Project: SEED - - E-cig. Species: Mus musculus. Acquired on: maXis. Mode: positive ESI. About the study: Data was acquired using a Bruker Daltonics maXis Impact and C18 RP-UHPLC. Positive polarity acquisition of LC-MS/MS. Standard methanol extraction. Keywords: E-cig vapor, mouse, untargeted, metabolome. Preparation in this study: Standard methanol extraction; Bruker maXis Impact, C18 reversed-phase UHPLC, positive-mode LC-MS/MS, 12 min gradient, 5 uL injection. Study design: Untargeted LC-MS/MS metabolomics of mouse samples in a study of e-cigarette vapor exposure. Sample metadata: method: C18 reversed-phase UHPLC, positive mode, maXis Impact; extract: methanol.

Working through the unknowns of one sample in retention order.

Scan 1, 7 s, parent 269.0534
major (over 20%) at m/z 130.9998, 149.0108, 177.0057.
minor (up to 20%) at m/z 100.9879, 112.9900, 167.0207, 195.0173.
Likely metal adduct ion.

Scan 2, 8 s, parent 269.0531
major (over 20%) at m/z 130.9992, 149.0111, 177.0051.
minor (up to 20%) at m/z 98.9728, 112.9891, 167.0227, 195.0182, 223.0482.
Likely metal adduct ion.

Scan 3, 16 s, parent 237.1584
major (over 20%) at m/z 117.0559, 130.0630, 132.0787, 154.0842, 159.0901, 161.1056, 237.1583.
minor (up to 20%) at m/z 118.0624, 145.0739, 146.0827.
Fragments with one fitting formula: 161.1056 C10H13N2+, 154.0842 C8H12NO2+.

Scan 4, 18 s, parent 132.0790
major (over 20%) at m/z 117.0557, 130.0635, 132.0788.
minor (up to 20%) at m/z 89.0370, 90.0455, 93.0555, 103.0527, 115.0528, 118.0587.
Ion formula C9H10N+; adduct and structure open. May be an in-source fragment.

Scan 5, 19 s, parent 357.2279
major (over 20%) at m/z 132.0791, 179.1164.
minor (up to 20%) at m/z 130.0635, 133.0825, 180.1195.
Possibly a dimer of the ion at 179.1164.

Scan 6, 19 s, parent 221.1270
major (over 20%) at m/z 117.0557 [C8H7N+•], 118.0629 [C8H8N+], 120.0787 [C8H10N+], 130.0636, 132.0787, 142.0839 [C7H12NO2+ (piece *C1CCCN1C(=O)COC)], 147.0902 [C9H11N2+ (piece *N1CCCC1c1cccnc1)], 159.0900, 160.0744 [C10H10NO+], 161.1055 [C10H13N2+].
Likely 2-methoxy-1-(2-pyridin-3-ylpyrrolidin-1-yl)ethanone, COCC(=O)N1CCCC1c1cccnc1 (C12H16N2O2, [M+H]+).
Structure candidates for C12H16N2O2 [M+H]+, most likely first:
2-methoxy-1-(2-pyridin-3-ylpyrrolidin-1-yl)ethanone, COCC(=O)N1CCCC1c1cccnc1, p=0.73
none of these, p=0.27

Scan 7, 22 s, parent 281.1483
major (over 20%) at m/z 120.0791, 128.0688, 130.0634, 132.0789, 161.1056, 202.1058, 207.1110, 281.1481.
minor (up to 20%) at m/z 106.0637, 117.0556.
Fragments with one fitting formula: 161.1056 C10H13N2+, 128.0688 C6H10NO2+, 120.0791 C8H10N+, 106.0637 C7H8N+. Possible markers: 120.0791 (phenylalanine immonium).

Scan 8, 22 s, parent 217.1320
major (over 20%) at m/z 119.0586 [C7H7N2+], 130.0635, 144.0781 [C10H10N+], 159.0900, 160.0968 [C10H12N2+•], 173.1057 [C11H13N2+], 217.1320 [precursor].
minor (up to 20%) at m/z 114.0522, 117.0565 [C8H7N+•], 171.0898.
Tentative composition C13H17N2O+.

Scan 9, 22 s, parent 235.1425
major (over 20%) at m/z 130.0636, 159.0900, 161.1059 [C10H13N2+], 235.1422 [precursor].
minor (up to 20%) at m/z 118.0635 [C8H8N+], 132.0775, 144.0780, 146.0821 [C9H10N2+•], 156.0994 [C8H14NO2+], 160.0975 [C10H12N2+•].
Tentative composition C13H19N2O2+.

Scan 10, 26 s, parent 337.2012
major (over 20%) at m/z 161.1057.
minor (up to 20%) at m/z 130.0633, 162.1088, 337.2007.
Fragments with one fitting formula: 161.1057 C10H13N2+.

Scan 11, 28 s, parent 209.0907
major (over 20%) at m/z 78.0331 [C5H4N+ (piece *c1cccnc1)], 106.0273 [C6H4NO+ (piece *C(=O)c1cccnc1)], 108.0428 [C6H6NO+ (piece *C(=O)c1cccnc1)], 137.0693 [C7H9N2O+ (piece *N(C)C(=O)c1cccnc1)], 209.0903 [precursor].
minor (up to 20%) at m/z 80.0483 [C5H6N+ (piece *c1cccnc1)], 107.0306, 111.0300 [C5H5NO2+•], 124.0376 [C6H6NO2+], 149.0694 [C8H9N2O+ (piece *CN(C)C(=O)c1cccnc1)].
Likely 3-[methyl(pyridine-3-carbonyl)amino]propanoic acid, CN(CCC(=O)O)C(=O)c1cccnc1 (C10H12N2O3, [M+H]+).
Structure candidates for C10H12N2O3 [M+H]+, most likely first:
3-[methyl(pyridine-3-carbonyl)amino]propanoic acid, CN(CCC(=O)O)C(=O)c1cccnc1, p=0.74
none of these, p=0.26

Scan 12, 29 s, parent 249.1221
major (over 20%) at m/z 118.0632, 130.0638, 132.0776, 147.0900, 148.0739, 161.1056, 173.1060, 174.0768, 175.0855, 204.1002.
Mass differences fit CH3NO to 204.1002. Fragments with one fitting formula: 161.1056 C10H13N2+, 147.0900 C9H11N2+, 118.0632 C8H8N+.

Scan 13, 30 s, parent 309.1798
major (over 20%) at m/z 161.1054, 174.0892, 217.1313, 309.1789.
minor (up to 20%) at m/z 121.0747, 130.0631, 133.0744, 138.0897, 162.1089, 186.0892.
Fragments with one fitting formula: 161.1054 C10H13N2+, 138.0897 C8H12NO+, 133.0744 C8H9N2+, 121.0747 C7H9N2+.

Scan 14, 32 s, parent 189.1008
major (over 20%) at m/z 145.0741 [C9H9N2+], 159.0898, 173.0693 [C10H9N2O+], 189.1006 [precursor].
minor (up to 20%) at m/z 119.0587 [C7H7N2+], 130.0630, 146.0890, 160.0967 [C10H12N2+•], 161.1052 [C10H13N2+], 174.0771 [C10H10N2O+•].
Ion C11H13N2O+, likely [M+H]+ of C11H12N2O; structure open.
Structure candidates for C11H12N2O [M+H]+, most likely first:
Antipyrine, Cc1cc(=O)n(-c2ccccc2)n1C, p=0.11
none of these, p=0.89

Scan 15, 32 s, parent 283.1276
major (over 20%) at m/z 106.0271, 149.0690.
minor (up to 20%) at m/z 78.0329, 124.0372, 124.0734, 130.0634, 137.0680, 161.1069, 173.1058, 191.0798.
Fragments with one fitting formula: 173.1058 C11H13N2+, 106.0271 C6H4NO+, 78.0329 C5H4N+. Ranked ion formulas (unconfirmed): C14H15N6O+ (score 0.26, explains 59%).
